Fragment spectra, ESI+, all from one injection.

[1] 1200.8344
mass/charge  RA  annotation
110.071  0.31  C5H8N3+
183.149  0.51  C10H19N2O+
198.121  0.40
211.143  0.81  C11H19N2O2+
212.142  0.31  C15H18N+
226.118  1.00  C10H16N3O3+
226.150  0.31
245.125  0.30
309.158  0.31
323.168  0.56
339.198  0.29  C11H27N6O6+
436.253  0.34
470.241  0.38
511.289  0.46
624.371  0.35
687.377  0.31
687.880  0.34
1143.638  0.32
Assignment: Best ion formula, uncertain: C62H110N11O12+. Confidence 0.78. Retention 5.0 min.
Candidates for C62H109N11O12 [M+H]+, with the chance of each: C=C1NC(=O)C(C)NC(=O)C(CC(C)C)N(C)C(=O)C(C(C)C)NC(=O)C(CC(C)C)N(C)C(=O)CN(C)C(=O)C(CC)NC(=O)C(C(O)C(C)CC=CC)N(C)C(=O)C(C(C)C)N(C)C(=O)C(CC(C)C)N(C)C(=O)C(CC(C)C)N(C)C1=O: 0.04 | CCC1NC(=O)C(C2OCC=CCC2C)N(C)C(=O)C(C(C)C)N(C)C(=O)C(CC(C)C)N(C)C(=O)C(CC(C)C)N(C)C(=O)C(C)NC(=O)C(C)NC(=O)C(CC(C)C)N(C)C(=O)C(C(C)C)NC(=O)C(CC(C)C)N(C)C(=O)CN(C)C1=O: 0.03 | CC=CCC(C)C(=O)C1C(=O)NC(CC)C(=O)N(C)CC(=O)N(C)C(CC(C)C)C(=O)NC(C(C)C)C(=O)N(C)C(CC(C)C)C(=O)NC(C)C(=O)NC(C)C(=O)N(C)C(CC(C)C)C(=O)N(C)C(CC(C)C)C(=O)N(C)C(C(C)C)C(=O)N1C: 0.03 | other: 0.90

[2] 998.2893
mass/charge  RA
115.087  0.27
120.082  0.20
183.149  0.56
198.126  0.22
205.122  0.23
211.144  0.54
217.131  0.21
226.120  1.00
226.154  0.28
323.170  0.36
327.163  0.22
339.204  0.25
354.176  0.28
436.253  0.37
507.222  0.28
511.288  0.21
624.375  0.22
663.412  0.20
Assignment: Low-mass fragments fit 115.087 C5H11N2O+. No confident formula. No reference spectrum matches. Retention 5.1 min.

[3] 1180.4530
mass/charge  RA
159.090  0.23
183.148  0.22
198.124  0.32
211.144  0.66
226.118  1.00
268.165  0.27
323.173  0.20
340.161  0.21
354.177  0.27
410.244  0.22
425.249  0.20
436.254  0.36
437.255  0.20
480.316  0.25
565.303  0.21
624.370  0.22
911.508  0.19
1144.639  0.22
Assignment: No confident formula. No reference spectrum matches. Retention 5.3 min.

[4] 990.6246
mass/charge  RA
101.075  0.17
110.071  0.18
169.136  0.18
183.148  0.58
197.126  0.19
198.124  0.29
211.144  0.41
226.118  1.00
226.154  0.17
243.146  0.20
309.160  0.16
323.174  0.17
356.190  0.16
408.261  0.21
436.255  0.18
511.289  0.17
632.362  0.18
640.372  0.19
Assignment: Low-mass fragments fit 110.071 C5H8N3+. No confident formula. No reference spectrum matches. Retention 5.4 min.

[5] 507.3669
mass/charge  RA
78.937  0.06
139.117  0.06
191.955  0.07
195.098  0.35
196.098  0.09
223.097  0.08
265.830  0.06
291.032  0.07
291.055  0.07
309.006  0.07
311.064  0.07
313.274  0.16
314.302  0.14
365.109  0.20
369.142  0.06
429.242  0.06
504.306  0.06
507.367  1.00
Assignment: Best ion formula, uncertain: C30H51O6+. This scan alone may not settle the call. Retention 9.1 min.

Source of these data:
Organism: Homo sapiens
MS platform: maXis
Sample metadata: material: breast milk; clinical group: healthy; extract: methanol-water (4:1); method: positive ESI, C18 RP-UPLC, maXis Impact, 10 uL injection
Keywords: breast milk, GNPS, SEED CMI
Accession: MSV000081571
